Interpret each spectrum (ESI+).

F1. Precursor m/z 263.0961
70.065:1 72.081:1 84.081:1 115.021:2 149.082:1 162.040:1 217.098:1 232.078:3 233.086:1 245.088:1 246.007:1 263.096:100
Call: [M+H]+ of C12H14N4OS; best candidate, uncertain: Thiochrome, CC1=C(CCO)SC2=Nc3nc(C)ncc3CN21. Class: Diazines. tR 145 s. CE 30.
Peak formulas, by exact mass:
70.065 = C4H8N+
72.081 = C4H10N+
84.081 = C5H10N+
115.021 = C5H7OS+
149.082 = C7H9N4+
232.078 = C11H12N4S+•
233.086 = C11H13N4S+
263.096 = C12H15N4OS+ (precursor)
Candidates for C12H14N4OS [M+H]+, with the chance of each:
Thiochrome, CC1=C(CCO)SC2=Nc3nc(C)ncc3CN21 (57%)
other (43%)

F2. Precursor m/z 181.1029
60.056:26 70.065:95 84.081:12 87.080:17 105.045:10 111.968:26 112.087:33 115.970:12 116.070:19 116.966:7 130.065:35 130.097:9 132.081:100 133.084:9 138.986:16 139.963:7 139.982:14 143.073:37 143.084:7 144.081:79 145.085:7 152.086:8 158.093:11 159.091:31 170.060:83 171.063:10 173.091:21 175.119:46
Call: Unassigned. tR 145 s. CE 30.

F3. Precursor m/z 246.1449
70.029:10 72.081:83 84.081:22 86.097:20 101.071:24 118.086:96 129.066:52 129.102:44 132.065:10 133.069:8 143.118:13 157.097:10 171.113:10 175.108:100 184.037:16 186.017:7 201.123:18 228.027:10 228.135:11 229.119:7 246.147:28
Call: Tentatively Ala-Gly-Val, CC(N)C(=O)NCC(=O)NC(C(=O)O)C(C)C or a related isomer (C10H19N3O4, [M+H]+). The spectrum may be mixed. tR 148 s. CE 30.
Peak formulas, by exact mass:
70.029 = C3H4NO+
72.081 = C4H10N+
84.081 = C5H10N+
86.097 = C5H12N+
101.071 = C4H9N2O+
118.086 = C5H12NO2+
129.066 = C5H9N2O2+
129.102 = C6H13N2O+
132.065 = C5H10NO3+
143.118 = C7H15N2O+
157.097 = C7H13N2O2+
171.113 = C8H15N2O2+
175.108 = C7H15N2O3+
201.123 = C9H17N2O3+
228.135 = C10H18N3O3+
229.119 = C10H17N2O4+
246.147 = C10H20N3O4+ (precursor)
Candidates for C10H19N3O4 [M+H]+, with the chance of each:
Ala-Gly-Val, CC(N)C(=O)NCC(=O)NC(C(=O)O)C(C)C (53%)
other (47%)

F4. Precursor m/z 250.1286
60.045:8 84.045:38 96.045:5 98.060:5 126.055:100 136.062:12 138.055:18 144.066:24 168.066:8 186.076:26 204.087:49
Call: Likely CCOC1OC(CO)C(O)C(O)C1NC(C)=O (C10H19NO6, [M+H]+). Class: Organooxygen compounds. tR 148 s. CE 30.
Peak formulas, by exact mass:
60.045 = C2H6NO+
84.045 = C4H6NO+
96.045 = C5H6NO+
98.060 = C5H8NO+
126.055 = C6H8NO2+
138.055 = C7H8NO2+
144.066 = C6H10NO3+
168.066 = C8H10NO3+
186.076 = C8H12NO4+
204.087 = C8H14NO5+ HexNAc oxonium
Candidates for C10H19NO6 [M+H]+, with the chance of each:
CCOC1OC(CO)C(O)C(O)C1NC(C)=O (70%)
other (30%)

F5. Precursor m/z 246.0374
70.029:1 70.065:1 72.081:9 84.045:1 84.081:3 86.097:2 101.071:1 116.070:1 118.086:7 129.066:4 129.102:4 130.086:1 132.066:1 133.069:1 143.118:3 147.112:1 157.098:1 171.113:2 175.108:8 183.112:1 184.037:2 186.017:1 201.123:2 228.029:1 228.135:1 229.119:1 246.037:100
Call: Ion formula C10H9NNaO5+; adduct and structure open. This ion alone may not settle the call. tR 148 s. CE 30.

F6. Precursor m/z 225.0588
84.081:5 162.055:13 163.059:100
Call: Ion formula C10H10NO5+; adduct and structure open. The selected precursor is its M+1 isotope peak. tR 148 s. CE 30.

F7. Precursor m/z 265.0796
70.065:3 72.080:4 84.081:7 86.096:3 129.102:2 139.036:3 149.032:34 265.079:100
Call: Likely Thymidine, Cc1cn(C2CC(O)C(CO)O2)c(=O)[nH]c1=O or a close isomer (C10H14N2O5, [M+Na]+). Class: Pyrimidine nucleosides. tR 149 s. CE 30.
Peak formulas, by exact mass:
70.065 = C4H8N+
72.080 = C4H10N+
84.081 = C5H10N+
86.096 = C5H12N+
129.102 = C6H13N2O+
149.032 = C5H6N2NaO2+
265.079 = C10H14N2NaO5+ (precursor)
Candidates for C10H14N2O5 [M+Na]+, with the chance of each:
Thymidine, Cc1cn(C2CC(O)C(CO)O2)c(=O)[nH]c1=O (48%)
Cc1cn(C2OCC(O)C2CO)c(=O)nc1O (4%)
other (48%)

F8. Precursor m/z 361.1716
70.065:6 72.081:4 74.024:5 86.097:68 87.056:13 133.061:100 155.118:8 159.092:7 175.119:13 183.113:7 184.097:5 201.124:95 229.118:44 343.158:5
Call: C14H25N4O7+; most likely C14H24N4O7 as [M+H]+. No structure assigned. Class: Polypeptides. tR 147 s. CE 30.
Peak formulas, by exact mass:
70.065 = C4H8N+
72.081 = C4H10N+
74.024 = C2H4NO2+
86.097 = C5H12N+
87.056 = C3H7N2O+
133.061 = C4H9N2O3+
155.118 = C8H15N2O+
159.092 = C10H11N2+
175.119 = C6H15N4O2+
183.113 = C9H15N2O2+
184.097 = C9H14NO3+
201.124 = C9H17N2O3+
229.118 = C10H17N2O4+
Candidates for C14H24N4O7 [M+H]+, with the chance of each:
Asp-Leu-Asn, CC(C)CC(NC(=O)C(N)CC(=O)O)C(=O)NC(CC(N)=O)C(=O)O (15%)
other (85%)

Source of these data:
MS platform: Thermo Q Exactive Orbitrap
Run type: pooled QC
This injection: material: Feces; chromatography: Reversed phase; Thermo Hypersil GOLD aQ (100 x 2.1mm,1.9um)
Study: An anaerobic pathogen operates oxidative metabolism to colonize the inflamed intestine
